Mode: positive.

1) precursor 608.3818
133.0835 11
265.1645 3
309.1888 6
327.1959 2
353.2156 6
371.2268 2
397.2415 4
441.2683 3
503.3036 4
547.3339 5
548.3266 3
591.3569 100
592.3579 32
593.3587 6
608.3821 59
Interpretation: [M+NH4]+ of C26H54O14, probably HO-PEG13-OH, OCCOCCOCCOCCOCCOCCOCCOCCOCCOCCOCCOCCOCCO. (p = 0.75). RT = 364 s.
Annotated peaks: 608.3821: C26H58NO14+ (precursor); 591.3569: C26H55O14+ (NH3 lost); 547.3339: C24H51O13+ from *OCCOCCOCCOCCOCCOCCOCCOCCOCCOCCOCCOCCO; 503.3036: C22H47O12+ from *OCCOCCOCCOCCOCCOCCOCCOCCOCCOCCOCCO; 309.1888: C14H29O7+ from *CCOCCOCCOCCOCCOCCOCCO
Structure candidates for C26H54O14 [M+NH4]+, most likely first: HO-PEG13-OH, OCCOCCOCCOCCOCCOCCOCCOCCOCCOCCOCCOCCOCCO 0.75; something else 0.25

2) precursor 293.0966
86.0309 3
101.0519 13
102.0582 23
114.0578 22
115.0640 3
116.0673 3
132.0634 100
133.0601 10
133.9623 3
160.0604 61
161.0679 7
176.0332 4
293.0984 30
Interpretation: The ion is C10H17N2O8+. This scan alone may not settle the call. RT = 285 s

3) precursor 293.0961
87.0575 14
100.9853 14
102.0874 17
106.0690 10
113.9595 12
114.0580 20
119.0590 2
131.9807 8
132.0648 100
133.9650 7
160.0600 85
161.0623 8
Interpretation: [M+H]+ of C10H16N2O8, probably EDTA, O=C(O)CN(CCN(CC(=O)O)CC(=O)O)CC(=O)O. Class: Carboxylic acids and derivatives. (p = 0.89). RT = 369 s.
Annotated peaks: 160.0600: C6H10NO4+ from *CCN(CC(=O)O)CC(=O)O; 132.0648: C5H10NO3+ (C5H7NO5 lost); 100.9853: C3HO4+ (C7H16N2O4 lost)
Structure candidates for C10H16N2O8 [M+H]+, most likely first: EDTA, O=C(O)CN(CCN(CC(=O)O)CC(=O)O)CC(=O)O 0.89; something else 0.11

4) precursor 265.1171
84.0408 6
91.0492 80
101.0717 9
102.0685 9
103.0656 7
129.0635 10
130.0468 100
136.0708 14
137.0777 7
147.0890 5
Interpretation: Phenylacetylglutamine, NC(=O)CCC(NC(=O)Cc1ccccc1)C(=O)O; C13H16N2O4, [M+H]+. No standard was run. Some main peaks are unassigned, so the spectrum may be mixed. RT = 316 s

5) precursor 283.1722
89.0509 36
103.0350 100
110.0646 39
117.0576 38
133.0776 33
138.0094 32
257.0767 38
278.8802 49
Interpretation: The ion is C12H27O7+. This scan alone may not settle the call. Some main peaks are unassigned, so the spectrum may be mixed. RT = 303 s

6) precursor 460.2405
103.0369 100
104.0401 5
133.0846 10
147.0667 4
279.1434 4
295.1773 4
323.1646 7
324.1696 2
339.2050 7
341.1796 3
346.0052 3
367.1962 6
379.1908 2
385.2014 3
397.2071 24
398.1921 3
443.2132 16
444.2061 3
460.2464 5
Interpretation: Losses from the precursor: NH3 to 443.2132. Candidate ion formulas, none certain: C24H34N3O6+ (89% of fragment height). Assuming C24H34N3O6+: fragment formulas: 443.2132 C24H31N2O6+, 397.2071 C23H29N2O4+, 339.2050 C21H27N2O2+, 323.1646 C21H23O3+. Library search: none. RT = 354 s

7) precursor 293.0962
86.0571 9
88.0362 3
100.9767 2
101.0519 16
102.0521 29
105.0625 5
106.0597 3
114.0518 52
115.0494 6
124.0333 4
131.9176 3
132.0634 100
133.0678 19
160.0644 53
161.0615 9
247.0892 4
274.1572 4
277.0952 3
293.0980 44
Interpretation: The ion is C10H17N2O8+. This scan alone may not settle the call. RT = 282 s

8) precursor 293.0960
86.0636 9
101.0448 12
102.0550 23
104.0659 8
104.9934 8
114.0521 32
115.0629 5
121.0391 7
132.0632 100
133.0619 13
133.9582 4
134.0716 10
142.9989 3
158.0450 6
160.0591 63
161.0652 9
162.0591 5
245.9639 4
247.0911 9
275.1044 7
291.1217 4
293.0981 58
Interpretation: Best ion formula, uncertain: C10H17N2O8+. This scan alone may not settle the call. RT = 286 s

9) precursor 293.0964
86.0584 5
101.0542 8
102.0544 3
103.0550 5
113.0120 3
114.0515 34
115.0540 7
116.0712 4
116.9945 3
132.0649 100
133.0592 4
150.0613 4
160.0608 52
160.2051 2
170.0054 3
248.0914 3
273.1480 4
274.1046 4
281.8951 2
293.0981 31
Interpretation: [M+H]+ of C10H16N2O8; probably EDTA, O=C(O)CN(CCN(CC(=O)O)CC(=O)O)CC(=O)O or a near isomer. Class: Carboxylic acids and derivatives. (p = 0.85). RT = 289 s.
Annotated peaks: 293.0981: C10H17N2O8+ (precursor); 160.0608: C6H10NO4+ (C4H7NO4 lost); 133.0592: C4H9N2O3+ (C6H8O5 lost); 132.0649: C5H10NO3+ (C5H7NO5 lost); 116.0712: C5H10NO2+ (C5H7NO6 lost); 103.0550: C8H7+ (C2H10N2O8 lost); 86.0584: C4H8NO+
Structure candidates for C10H16N2O8 [M+H]+, most likely first: EDTA, O=C(O)CN(CCN(CC(=O)O)CC(=O)O)CC(=O)O 0.36; O=CC(O)N(CCN(CC(=O)O)CC(=O)O)CC(=O)O 0.06; something else 0.58

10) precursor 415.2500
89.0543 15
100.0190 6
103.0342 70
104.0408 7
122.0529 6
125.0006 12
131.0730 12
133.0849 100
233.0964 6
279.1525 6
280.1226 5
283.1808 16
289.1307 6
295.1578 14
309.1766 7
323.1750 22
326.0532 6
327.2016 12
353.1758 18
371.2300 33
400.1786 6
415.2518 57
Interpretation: The ion is C18H39O10+. This scan alone may not settle the call. RT = 339 s

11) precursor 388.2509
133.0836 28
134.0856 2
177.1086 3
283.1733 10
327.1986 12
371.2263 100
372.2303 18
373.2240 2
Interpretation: [M+NH4]+ of C16H34O9, probably Octaethylene glycol, OCCOCCOCCOCCOCCOCCOCCOCCO. Class: Organooxygen compounds. (p = 0.88). RT = 327 s.
Annotated peaks: 371.2263: C16H35O9+ (NH3 lost); 327.1986: C14H31O8+ from *OCCOCCOCCOCCOCCOCCOCCO; 283.1733: C12H27O7+ from *OCCOCCOCCOCCOCCOCCO
Structure candidates for C16H34O9 [M+NH4]+, most likely first: Octaethylene glycol, OCCOCCOCCOCCOCCOCCOCCOCCO 0.88; something else 0.12

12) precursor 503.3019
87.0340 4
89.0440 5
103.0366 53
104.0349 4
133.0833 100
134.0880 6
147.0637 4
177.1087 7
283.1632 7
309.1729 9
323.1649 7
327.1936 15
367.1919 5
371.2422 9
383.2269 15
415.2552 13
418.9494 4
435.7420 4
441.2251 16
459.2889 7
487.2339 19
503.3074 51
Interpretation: The ion is C22H47O12+. This scan alone may not settle the call. Some main peaks are unassigned, so the spectrum may be mixed. RT = 353 s

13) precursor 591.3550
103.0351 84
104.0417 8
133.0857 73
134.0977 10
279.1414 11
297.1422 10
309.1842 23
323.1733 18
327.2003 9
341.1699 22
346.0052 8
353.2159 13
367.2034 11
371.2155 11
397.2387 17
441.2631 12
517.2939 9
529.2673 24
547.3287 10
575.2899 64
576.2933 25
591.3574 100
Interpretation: Best ion formula, uncertain: C26H55O14+. This scan alone may not settle the call. RT = 365 s

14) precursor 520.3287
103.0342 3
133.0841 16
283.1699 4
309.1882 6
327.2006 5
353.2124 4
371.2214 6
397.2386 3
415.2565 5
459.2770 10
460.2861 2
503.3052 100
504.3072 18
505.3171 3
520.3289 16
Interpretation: [M+NH4]+ of C22H46O12, probably undecaethylene glycol, OCCOCCOCCOCCOCCOCCOCCOCCOCCOCCOCCO. Class: Organooxygen compounds. (p = 0.83). RT = 353 s.
Annotated peaks: 520.3289: C22H50NO12+ (precursor); 503.3052: C22H47O12+ (NH3 lost); 459.2770: C20H43O11+ from *OCCOCCOCCOCCOCCOCCOCCOCCOCCOCCO; 327.2006: C14H31O8+ from *OCCOCCOCCOCCOCCOCCOCCO; 133.0841: C6H13O3+ from *CCOCCOCCO
Structure candidates for C22H46O12 [M+NH4]+, most likely first: undecaethylene glycol, OCCOCCOCCOCCOCCOCCOCCOCCOCCOCCOCCO 0.83; something else 0.17

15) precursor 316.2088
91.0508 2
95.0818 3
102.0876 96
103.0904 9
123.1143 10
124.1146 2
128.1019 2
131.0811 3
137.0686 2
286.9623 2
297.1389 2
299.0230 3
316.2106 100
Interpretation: Best ion formula, uncertain: C16H30NO5+. This spectrum alone may not be enough to confirm it. RT = 319 s

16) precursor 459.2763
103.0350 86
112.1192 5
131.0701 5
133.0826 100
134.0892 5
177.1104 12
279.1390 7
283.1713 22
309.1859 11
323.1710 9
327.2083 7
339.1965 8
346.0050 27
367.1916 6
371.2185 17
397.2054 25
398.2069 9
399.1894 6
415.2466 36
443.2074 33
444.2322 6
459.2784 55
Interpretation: The ion is C20H43O11+. This scan alone may not settle the call. Some main peaks are unassigned, so the spectrum may be mixed. RT = 347 s

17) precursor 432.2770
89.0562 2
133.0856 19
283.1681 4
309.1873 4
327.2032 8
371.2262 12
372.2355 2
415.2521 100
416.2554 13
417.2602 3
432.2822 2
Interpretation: [M+NH4]+ of C18H38O10, probably Nonaethylene glycol, OCCOCCOCCOCCOCCOCCOCCOCCOCCO. Class: Organooxygen compounds. (p = 0.86). RT = 338 s.
Annotated peaks: 432.2822: C18H42NO10+ (precursor); 415.2521: C18H39O10+ (NH3 lost); 371.2262: C16H35O9+ from *OCCOCCOCCOCCOCCOCCOCCOCCO; 133.0856: C6H13O3+ from *CCOCCOCCO
Structure candidates for C18H38O10 [M+NH4]+, most likely first: Nonaethylene glycol, OCCOCCOCCOCCOCCOCCOCCOCCOCCO 0.86; something else 0.14

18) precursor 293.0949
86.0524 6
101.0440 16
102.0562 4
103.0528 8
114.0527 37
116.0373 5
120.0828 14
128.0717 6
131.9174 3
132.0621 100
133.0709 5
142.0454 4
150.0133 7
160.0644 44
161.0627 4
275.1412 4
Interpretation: The ion is C10H17N2O8+. This scan alone may not settle the call. RT = 322 s

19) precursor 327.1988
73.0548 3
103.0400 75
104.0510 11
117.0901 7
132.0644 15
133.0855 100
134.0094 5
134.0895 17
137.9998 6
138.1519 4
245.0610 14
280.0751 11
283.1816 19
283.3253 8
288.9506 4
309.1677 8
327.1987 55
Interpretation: [M+H]+ of C14H30O8, probably heptaethylene glycol, OCCOCCOCCOCCOCCOCCOCCO. RT = 318 s

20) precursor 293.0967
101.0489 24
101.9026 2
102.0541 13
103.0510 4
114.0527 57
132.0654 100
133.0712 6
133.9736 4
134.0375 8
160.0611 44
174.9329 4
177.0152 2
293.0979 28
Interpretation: [M+H]+ of C10H16N2O8, probably EDTA, O=C(O)CN(CCN(CC(=O)O)CC(=O)O)CC(=O)O. This scan alone may not settle the call. (p = 0.70). RT = 276 s.
Annotated peaks: 293.0979: C10H17N2O8+ (precursor); 160.0611: C9H8N2O+•; 132.0654: C5H10NO3+ (C5H7NO5 lost); 102.0541: C4H8NO2+ (C6H9NO6 lost)
Structure candidates for C10H16N2O8 [M+H]+, most likely first: EDTA, O=C(O)CN(CCN(CC(=O)O)CC(=O)O)CC(=O)O 0.70; O=COCN(CCN(CC(=O)O)CC(=O)O)CC(=O)O 0.04; O=CC(O)N(CCN(CC(=O)O)CC(=O)O)CC(=O)O 0.04; something else 0.22

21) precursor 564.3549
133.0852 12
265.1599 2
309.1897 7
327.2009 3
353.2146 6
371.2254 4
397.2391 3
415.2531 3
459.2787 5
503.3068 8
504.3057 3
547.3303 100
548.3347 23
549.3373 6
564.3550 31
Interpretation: [M+NH4]+ of C24H50O13, probably dodecaethylene glycol, OCCOCCOCCOCCOCCOCCOCCOCCOCCOCCOCCOCCO. Class: Organooxygen compounds. (p = 0.81). RT = 358 s.
Annotated peaks: 564.3550: C24H54NO13+ (precursor); 547.3303: C24H51O13+ (NH3 lost); 503.3068: C22H47O12+ from *OCCOCCOCCOCCOCCOCCOCCOCCOCCOCCOCCO; 459.2787: C20H43O11+ from *OCCOCCOCCOCCOCCOCCOCCOCCOCCOCCO; 309.1897: C14H29O7+ from *CCOCCOCCOCCOCCOCCOCCO; 133.0852: C6H13O3+ from *CCOCCOCCO
Structure candidates for C24H50O13 [M+NH4]+, most likely first: dodecaethylene glycol, OCCOCCOCCOCCOCCOCCOCCOCCOCCOCCOCCOCCO 0.81; something else 0.19

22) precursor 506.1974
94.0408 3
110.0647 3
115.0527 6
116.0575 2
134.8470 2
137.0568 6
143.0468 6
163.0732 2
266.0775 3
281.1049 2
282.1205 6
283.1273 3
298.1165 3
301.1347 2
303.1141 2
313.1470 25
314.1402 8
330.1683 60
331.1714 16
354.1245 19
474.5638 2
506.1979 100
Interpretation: Ion C25H32NO10+, likely [M+H]+ of C25H31NO10; structure open. (p = 0.82). RT = 324 s.
Annotated peaks: 506.1979: C25H32NO10+ (precursor); 354.1245: C24H18O3+•; 330.1683: C19H24NO4+ (C6H8O6 lost); 313.1470: C12H25O9+ (C13H7NO lost); 115.0527: C9H7+

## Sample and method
Sample origin: Homo sapiens
Acquired on: micrOTOF-Q II
Study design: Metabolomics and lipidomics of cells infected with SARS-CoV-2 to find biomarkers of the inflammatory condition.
Method: HPLC-MS, micrOTOF-Q II
Dataset: Study on the metabolomics and lipidomics approach of cells infected by SARS-CoV-2 virus (Brazil)
Tags: mass spectrometry, metabolomics, lipidomics, SARS-CoV-2
